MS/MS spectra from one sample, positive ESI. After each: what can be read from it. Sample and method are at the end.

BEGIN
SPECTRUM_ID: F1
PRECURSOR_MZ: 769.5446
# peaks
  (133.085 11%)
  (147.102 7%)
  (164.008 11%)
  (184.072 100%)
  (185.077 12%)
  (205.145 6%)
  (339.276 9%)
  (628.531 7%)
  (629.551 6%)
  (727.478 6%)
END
Best ion formula, uncertain: C42H78N2O8P+. (p = 0.74). Eluted at 529 s.
Peaks:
- 147.102 C7H15O3+
- 184.072 C9H12O4+•
- 205.145 C10H21O4+
- 339.276 C16H40N2O3P+
- 628.531 C40H70NO4+

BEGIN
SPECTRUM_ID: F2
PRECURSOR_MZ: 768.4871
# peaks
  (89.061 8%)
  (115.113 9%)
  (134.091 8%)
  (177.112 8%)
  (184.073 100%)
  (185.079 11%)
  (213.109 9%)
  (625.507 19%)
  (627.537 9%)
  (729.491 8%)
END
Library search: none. No confident formula. Eluted at 557 s.

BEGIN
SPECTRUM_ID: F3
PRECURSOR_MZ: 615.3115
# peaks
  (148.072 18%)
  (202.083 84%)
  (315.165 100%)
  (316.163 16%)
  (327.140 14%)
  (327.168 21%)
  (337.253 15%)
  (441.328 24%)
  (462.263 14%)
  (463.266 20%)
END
Likely formula C33H44N4O6 ([M+Na]+, ion C33H44N4NaO6+). A better scan would help confirm this. (p = 0.88). Eluted at 431 s.
Peaks:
- 148.072 C4H10N3O3+
- 202.083 C7H12N3O4+
- 316.163 C15H23N3NaO3+
- 337.253 C24H33O+
- 441.328 C31H41N2+
Chance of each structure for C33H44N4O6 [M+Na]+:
- 0.12 C=CC1=C(C)C(Cc2[nH]c(CC3=C(CCC(=O)O)C(C)C(=CC4NC(=O)C(C)C4CC)N3)c(CCC(=O)O)c2C)NC1=O
- 0.88 other

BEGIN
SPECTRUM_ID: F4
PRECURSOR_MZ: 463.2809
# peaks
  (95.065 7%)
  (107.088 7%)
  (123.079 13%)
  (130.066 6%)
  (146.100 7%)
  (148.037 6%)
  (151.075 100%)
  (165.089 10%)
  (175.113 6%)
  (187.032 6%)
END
Best ion formula, uncertain: C28H40NaO4+. This ion alone may not settle the call. (p = 0.61). Eluted at 483 s.
Peaks:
- 123.079 C6H12NaO+
- 151.075 C9H11O2+
- 165.089 C8H14NaO2+

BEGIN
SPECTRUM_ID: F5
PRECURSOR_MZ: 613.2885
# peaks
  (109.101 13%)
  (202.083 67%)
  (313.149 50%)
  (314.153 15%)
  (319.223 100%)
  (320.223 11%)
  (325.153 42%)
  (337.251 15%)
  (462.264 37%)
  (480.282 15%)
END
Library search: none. Tentative formulas, best first: C24H45N4O14+ 0.08. Small ions: 109.101 C8H13+. Eluted at 440 s.

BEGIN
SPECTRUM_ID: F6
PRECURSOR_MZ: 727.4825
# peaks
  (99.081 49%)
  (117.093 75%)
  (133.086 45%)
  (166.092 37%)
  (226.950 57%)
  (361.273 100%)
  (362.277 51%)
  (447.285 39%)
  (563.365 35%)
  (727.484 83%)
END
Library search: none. No confident formula. Eluted at 627 s.

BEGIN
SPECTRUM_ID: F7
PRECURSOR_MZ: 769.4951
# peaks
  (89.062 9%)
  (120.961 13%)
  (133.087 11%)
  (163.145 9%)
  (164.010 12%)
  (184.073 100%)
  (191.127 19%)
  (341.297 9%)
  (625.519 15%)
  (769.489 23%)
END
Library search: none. No confident formula. Small ions: 133.087 C6H13O3+. Eluted at 552 s.

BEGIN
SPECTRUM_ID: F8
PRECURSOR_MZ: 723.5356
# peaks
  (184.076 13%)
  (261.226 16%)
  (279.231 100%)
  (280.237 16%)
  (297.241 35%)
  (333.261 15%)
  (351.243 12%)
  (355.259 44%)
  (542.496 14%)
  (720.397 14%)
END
Best ion formula, uncertain: C39H77N2NaO6P+. This spectrum alone may not be enough to confirm it. (p = 0.70). Eluted at 419 s.
Peaks:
- 184.076 C12H10NO+

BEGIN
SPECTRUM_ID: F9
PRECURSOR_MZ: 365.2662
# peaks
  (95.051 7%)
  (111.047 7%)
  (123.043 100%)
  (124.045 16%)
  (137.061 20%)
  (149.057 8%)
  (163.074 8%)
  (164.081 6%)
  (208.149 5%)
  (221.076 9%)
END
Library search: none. Tentative formulas, best first: C22H37O4+ 0.44. Small ions: 137.061 C8H9O2+. Eluted at 462 s.

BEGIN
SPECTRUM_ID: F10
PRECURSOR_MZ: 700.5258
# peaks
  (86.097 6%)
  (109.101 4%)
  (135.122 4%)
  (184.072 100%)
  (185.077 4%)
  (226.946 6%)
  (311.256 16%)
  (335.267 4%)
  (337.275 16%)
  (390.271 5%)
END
Best ion formula, uncertain: C39H75NO7P+. (p = 0.74). Eluted at 791 s.
Peaks:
- 86.097 C5H12N+
- 109.101 C8H13+
- 184.072 C5H15NO4P+
- 311.256 C19H35O3+
- 337.275 C21H37O3+

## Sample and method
Species: Mus musculus
Mass spectrometer: maXis 4G
Extract: methanol-water (7:3)
Treatment: vehicle
Material: feces
Project: Bile acids gavage experiment
Tags: bile acids, mice
